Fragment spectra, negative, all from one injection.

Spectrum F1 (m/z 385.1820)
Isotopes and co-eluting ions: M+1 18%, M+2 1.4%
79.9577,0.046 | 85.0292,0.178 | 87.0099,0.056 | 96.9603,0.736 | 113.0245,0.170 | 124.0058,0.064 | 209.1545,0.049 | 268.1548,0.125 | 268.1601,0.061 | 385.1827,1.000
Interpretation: Unassigned. tR 4.2 min. Energy setting: 15.

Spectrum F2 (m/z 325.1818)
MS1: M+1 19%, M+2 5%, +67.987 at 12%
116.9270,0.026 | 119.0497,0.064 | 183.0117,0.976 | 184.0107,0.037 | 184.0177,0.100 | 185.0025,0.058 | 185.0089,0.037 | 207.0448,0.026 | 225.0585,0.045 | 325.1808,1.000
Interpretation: Candidate ion formulas, none certain: C18H29O3S- (score 0.08, explains 51%). tR 12.7 min. Energy setting: 15.

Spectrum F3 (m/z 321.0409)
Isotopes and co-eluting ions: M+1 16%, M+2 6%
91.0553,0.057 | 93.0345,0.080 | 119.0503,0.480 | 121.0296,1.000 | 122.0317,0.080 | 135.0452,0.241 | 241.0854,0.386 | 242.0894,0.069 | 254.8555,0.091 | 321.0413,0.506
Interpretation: [M-H]- of C15H14O6S; a weak lead is O=S(=O)(O)Oc1ccc(C2COc3cc(O)ccc3C2)cc1 or something close to it. Confidence 0.52. tR 5.3 min. Energy setting: 15.
Fragment ions: 91.0553: C7H7-; 93.0345: C6H5O-; 119.0503: C8H7O-; 121.0296: C7H5O2-; 135.0452: C8H7O2-; 241.0854: C15H13O3- (SO3 lost); 321.0413: C15H13O6S- precursor
Possible structures for C15H14O6S [M-H]- (probability): O=S(=O)(O)Oc1ccc(C2COc3cc(O)ccc3C2)cc1, p=0.29; O=S(=O)(O)Oc1ccc(C2CCc3ccc(O)cc3O2)cc1 (in silico), p=0.03; none of these, p=0.68

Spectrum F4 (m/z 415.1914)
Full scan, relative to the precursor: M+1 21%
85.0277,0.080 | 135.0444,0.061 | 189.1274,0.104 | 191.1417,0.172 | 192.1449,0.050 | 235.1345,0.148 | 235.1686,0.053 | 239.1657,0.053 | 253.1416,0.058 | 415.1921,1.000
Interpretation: No annotation. tR 6.5 min. Energy setting: 15.

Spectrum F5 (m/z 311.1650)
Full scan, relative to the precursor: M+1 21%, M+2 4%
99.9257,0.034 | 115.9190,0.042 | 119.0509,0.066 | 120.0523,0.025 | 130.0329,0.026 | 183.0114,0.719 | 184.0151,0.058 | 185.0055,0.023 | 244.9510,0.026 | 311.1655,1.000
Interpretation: Tentative composition C20H23O3-. tR 10.4 min. Energy setting: 15.

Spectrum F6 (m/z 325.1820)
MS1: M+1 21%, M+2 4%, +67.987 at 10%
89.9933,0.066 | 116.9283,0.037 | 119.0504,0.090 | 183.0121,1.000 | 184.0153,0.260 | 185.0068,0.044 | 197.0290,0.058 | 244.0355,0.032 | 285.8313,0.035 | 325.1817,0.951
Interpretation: Reads as iron adduct ion (FeC12H33N2O4-). Confidence 0.54. tR 12.8 min. Energy setting: 15.

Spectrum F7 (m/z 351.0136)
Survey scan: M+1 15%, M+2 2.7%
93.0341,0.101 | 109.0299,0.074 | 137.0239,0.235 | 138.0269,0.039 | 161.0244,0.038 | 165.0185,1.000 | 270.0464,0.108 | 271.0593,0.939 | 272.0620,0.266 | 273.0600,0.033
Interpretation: Candidate ion formulas, none certain: C10H11N2O10S- (score 0.22, explains 78%). tR 4.0 min. Energy setting: 15.

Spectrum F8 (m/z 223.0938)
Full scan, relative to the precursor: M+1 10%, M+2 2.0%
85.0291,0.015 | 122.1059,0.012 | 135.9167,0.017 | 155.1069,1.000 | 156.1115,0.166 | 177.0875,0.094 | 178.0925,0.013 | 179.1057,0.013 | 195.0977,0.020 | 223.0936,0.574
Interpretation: Tentative composition C10H16NaO4-. This ion alone may not settle the call. Confidence 0.60. tR 5.6 min. Energy setting: 15.

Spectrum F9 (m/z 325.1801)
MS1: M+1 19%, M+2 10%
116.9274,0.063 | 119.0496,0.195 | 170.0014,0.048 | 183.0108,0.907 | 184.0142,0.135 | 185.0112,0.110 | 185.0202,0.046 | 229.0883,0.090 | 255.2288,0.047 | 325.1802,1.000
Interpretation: Reads as iron adduct ion (FeC12H33N2O4-). Confidence 0.54. tR 11.9 min. Energy setting: 15.

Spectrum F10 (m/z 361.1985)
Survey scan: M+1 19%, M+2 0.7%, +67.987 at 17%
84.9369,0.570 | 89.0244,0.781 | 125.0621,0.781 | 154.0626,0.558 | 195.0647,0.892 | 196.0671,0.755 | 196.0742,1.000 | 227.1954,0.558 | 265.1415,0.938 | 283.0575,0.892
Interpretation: Composition C21H29O5-; not identified further. A better scan would help confirm this. Some main peaks are unassigned, so the spectrum may be mixed. tR 9.3 min. Energy setting: 15.

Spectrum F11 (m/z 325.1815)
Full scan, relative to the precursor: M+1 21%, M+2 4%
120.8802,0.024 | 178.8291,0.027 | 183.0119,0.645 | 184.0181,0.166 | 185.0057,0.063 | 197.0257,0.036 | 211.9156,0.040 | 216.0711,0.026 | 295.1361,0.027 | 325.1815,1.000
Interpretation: Reads as iron adduct ion (FeC12H33N2O4-). Confidence 0.54. tR 13.1 min. Energy setting: 15.

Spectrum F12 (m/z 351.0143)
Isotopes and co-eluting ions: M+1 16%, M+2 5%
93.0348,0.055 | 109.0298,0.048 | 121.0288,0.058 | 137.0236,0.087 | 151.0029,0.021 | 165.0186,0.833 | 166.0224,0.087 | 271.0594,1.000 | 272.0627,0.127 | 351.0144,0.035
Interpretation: Neutral losses: SO3 to 271.0594. Candidate ion formulas, none certain: C10H11N2O10S- (score 0.40, explains 88%); C10H13N2O8P2- (score 0.14, explains 97%). tR 4.4 min. Energy setting: 15.

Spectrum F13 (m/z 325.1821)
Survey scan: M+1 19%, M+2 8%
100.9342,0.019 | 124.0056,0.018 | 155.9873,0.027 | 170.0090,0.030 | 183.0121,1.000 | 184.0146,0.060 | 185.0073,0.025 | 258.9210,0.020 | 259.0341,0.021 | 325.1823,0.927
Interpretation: C18H29O3S-; most likely C18H30O3S as [M-H]-. No structure assigned. Class: Benzene and substituted derivatives. A better scan would help confirm this. Confidence 0.93. tR 12.3 min. Energy setting: 15.
Fragment ions: 183.0121: C8H7O3S-; 325.1823: C18H29O3S- precursor
Possible structures for C18H30O3S [M-H]- (probability): 4-dodecan-6-ylbenzenesulfonic acid, CCCCCCC(CCCCC)c1ccc(S(=O)(=O)O)cc1, p=0.21; 4-dodecan-3-ylbenzenesulfonic acid, CCCCCCCCCC(CC)c1ccc(S(=O)(=O)O)cc1, p=0.12; 4-dodecan-5-ylbenzenesulfonic acid, CCCCCCCC(CCCC)c1ccc(S(=O)(=O)O)cc1, p=0.10; Dodecylbenzenesulfonic acid, CCCCCCCCCCCCc1ccc(S(=O)(=O)O)cc1, p=0.04; 4-dodecan-4-ylbenzenesulfonic acid, CCCCCCCCC(CCC)c1ccc(S(=O)(=O)O)cc1, p=0.03; none of these, p=0.50

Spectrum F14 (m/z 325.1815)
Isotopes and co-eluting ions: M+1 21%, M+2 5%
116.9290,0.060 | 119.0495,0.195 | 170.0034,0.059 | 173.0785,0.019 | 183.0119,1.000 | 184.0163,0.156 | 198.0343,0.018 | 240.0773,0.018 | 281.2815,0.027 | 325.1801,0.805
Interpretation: Reads as iron adduct ion (FeC12H33N2O4-). Confidence 0.54. tR 12.0 min. Energy setting: 15.

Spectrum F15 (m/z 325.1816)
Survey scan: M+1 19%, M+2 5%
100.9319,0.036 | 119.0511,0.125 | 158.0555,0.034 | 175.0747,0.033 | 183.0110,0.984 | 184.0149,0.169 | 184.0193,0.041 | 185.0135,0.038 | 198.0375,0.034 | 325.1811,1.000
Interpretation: Reads as iron adduct ion (FeC12H33N2O4-). Confidence 0.54. tR 12.5 min. Energy setting: 15.

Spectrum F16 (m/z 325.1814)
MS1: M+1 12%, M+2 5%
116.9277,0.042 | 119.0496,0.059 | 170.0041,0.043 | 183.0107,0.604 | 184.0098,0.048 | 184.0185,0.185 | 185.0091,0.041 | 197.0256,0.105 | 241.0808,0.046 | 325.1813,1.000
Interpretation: Reads as iron adduct ion (FeC12H33N2O4-). Confidence 0.54. tR 12.9 min. Energy setting: 15.

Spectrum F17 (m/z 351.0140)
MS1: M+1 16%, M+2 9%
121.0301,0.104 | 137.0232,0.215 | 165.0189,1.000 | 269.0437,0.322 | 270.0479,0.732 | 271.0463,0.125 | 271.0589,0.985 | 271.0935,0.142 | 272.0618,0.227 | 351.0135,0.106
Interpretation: Neutral losses: SO3 to 271.0589, HPO3 to 271.0463. Candidate ion formulas, none certain: C10H11N2O10S- (score 0.16, explains 85%). tR 4.5 min. Energy setting: 15.

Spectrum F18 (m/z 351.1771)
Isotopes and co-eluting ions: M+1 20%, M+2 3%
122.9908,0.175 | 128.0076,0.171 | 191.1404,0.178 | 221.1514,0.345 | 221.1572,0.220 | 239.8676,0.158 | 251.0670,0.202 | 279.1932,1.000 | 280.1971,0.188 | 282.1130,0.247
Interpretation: Candidate ion formulas, none certain: C14H27N2O8- (score 0.15, explains 59%). tR 7.7 min. Energy setting: 15.

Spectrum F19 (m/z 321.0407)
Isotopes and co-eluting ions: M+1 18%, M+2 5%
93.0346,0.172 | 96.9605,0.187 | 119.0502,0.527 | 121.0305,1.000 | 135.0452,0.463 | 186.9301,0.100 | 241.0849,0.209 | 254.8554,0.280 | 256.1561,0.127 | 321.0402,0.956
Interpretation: Neutral losses: SO3 to 241.0849. Candidate ion formulas, none certain: C10H13N2O8S- (score 0.15, explains 68%); C10H15N2O6P2- (score 0.09, explains 72%). tR 5.6 min. Energy setting: 15.

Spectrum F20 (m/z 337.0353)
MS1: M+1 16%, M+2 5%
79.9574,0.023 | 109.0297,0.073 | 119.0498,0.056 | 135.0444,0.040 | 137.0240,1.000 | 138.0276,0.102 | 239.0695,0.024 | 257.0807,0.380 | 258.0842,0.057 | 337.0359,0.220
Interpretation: C15H13O7S-; most likely C15H14O7S as [M-H]-. No structure assigned. Confidence 0.83. tR 3.6 min. Energy setting: 15.
Fragment ions: 109.0297: C6H5O2-; 119.0498: C8H7O-; 135.0444: C8H7O2-; 137.0240: C7H5O3-; 257.0807: C15H13O4- (SO3 lost); 337.0359: C15H13O7S- precursor

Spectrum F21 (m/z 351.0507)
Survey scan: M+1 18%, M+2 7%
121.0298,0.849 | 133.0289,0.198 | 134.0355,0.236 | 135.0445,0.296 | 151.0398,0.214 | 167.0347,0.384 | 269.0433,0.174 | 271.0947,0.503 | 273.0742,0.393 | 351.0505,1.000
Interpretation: Neutral losses: SO3 to 271.0947. Candidate ion formulas, none certain: C11H15N2O9S- (score 0.18, explains 87%). tR 5.8 min. Energy setting: 15.

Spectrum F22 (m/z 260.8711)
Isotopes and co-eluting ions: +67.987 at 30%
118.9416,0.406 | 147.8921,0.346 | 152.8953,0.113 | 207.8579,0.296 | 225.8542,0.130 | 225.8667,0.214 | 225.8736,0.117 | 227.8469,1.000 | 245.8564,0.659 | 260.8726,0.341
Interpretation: Reads as inorganic or metal-containing ion. A better scan would help confirm this. Confidence 0.75. tR 14.2 min. Energy setting: 15.

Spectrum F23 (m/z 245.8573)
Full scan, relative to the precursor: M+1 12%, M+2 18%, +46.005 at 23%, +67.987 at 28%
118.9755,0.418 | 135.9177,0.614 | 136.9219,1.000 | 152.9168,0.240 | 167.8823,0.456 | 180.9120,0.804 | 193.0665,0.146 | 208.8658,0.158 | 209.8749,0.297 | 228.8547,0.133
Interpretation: Reads as inorganic or metal-containing ion. A better scan would help confirm this. Confidence 0.77. tR 14.8 min. Energy setting: 15.

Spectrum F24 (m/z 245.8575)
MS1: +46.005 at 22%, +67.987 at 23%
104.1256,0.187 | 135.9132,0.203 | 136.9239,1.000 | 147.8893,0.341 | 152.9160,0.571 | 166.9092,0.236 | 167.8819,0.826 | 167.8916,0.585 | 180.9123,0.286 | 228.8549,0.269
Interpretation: Reads as inorganic or metal-containing ion. A better scan would help confirm this. Confidence 0.77. tR 14.0 min. Energy setting: 15.

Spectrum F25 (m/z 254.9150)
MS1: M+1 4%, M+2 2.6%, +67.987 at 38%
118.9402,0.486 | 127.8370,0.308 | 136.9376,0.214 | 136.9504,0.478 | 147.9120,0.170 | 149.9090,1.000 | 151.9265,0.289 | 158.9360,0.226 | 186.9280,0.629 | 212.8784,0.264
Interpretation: Reads as inorganic or metal-containing ion. A better scan would help confirm this. Confidence 0.78. tR 14.7 min. Energy setting: 15.

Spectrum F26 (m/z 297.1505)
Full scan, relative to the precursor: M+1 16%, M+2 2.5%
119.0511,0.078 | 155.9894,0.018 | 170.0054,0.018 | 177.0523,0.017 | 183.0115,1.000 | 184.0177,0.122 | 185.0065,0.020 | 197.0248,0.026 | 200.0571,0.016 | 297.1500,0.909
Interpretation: Candidate ion formulas, none certain: C16H22FO4- (score 0.69, explains 59%). The first would be C16H23FO4 as [M-H]-. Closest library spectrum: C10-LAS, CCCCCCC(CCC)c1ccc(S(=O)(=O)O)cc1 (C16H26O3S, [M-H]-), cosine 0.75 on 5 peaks; too weak to name it. tR 8.2 min. Energy setting: 15.

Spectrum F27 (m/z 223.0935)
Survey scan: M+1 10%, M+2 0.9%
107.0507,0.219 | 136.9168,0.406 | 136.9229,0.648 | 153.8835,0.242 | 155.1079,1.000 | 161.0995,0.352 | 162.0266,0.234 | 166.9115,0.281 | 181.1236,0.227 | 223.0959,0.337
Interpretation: Tentative composition C10H16NaO4-. This ion alone may not settle the call. Some main peaks are unassigned, so the spectrum may be mixed. tR 5.5 min. Energy setting: 15.

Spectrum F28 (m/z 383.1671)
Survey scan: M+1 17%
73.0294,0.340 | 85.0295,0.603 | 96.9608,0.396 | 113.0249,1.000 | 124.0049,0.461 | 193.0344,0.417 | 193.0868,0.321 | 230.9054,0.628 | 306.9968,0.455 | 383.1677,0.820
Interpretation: No annotation. tR 5.0 min. Energy setting: 15.

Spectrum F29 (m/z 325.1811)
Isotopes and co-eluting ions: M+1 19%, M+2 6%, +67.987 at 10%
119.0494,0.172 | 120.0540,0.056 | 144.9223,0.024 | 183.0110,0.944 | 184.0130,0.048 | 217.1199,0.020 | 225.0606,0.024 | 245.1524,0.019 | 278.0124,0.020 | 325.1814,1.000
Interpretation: Reads as iron adduct ion (FeC12H33N2O4-). Confidence 0.54. tR 12.4 min. Energy setting: 15.

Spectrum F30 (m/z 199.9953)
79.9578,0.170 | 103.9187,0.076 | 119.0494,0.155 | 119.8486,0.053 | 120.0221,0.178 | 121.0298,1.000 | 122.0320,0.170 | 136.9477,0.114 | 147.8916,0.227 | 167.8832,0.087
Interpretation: Reads as multiply charged ion. This ion alone may not settle the call. Confidence 0.90. tR 13.9 min. Energy setting: 15.

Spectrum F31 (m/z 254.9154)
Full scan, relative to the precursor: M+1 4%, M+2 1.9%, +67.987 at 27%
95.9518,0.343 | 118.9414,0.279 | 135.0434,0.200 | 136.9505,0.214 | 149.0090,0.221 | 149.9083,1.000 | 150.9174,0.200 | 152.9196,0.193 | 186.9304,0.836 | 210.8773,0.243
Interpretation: Reads as inorganic or metal-containing ion. A better scan would help confirm this. Confidence 0.78. tR 14.5 min. Energy setting: 15.

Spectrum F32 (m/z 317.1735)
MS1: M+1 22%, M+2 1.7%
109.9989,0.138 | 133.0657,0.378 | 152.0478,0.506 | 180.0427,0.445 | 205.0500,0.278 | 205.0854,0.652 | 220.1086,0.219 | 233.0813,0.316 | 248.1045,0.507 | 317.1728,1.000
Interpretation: Likely Cohulupone, CC(C)=CCC1(CC=C(C)C)C(=O)C(=O)C(C(=O)C(C)C)C1=O (C19H26O4, [M-H]-). Confidence 0.72. tR 12.1 min. Energy setting: 15.
Fragment ions: 133.0657: C9H9O-; 205.0500: C11H9O4-; 205.0854: C12H13O3-; 233.0813: C13H13O4- (C6H12 lost); 317.1728: C19H25O4- precursor
Possible structures for C19H26O4 [M-H]- (probability): Cohulupone, CC(C)=CCC1(CC=C(C)C)C(=O)C(=O)C(C(=O)C(C)C)C1=O, p=0.72; none of these, p=0.28

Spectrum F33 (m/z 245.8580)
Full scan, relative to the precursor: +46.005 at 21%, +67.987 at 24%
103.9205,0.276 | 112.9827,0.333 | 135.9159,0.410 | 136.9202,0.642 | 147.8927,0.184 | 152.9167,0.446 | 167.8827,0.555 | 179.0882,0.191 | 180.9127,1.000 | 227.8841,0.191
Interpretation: Reads as inorganic or metal-containing ion. A better scan would help confirm this. Confidence 0.78. tR 13.9 min. Energy setting: 15.

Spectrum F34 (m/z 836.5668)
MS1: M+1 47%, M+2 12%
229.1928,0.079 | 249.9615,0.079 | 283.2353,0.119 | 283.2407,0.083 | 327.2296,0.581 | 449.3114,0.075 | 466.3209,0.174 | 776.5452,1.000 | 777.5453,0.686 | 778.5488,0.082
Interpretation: Tentative composition C43H83NO12P-. Confidence 0.87. tR 11.7 min. Energy setting: 15.
Fragment ions: 249.9615: C2H5NO11P-; 283.2407: C21H31-; 327.2296: C15H36O5P-; 449.3114: C23H45O8-; 466.3209: C26H44NO6-; 776.5452: C41H79NO10P- (C2H4O2 lost)

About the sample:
Instrument: Waters SYNAPT G2-S
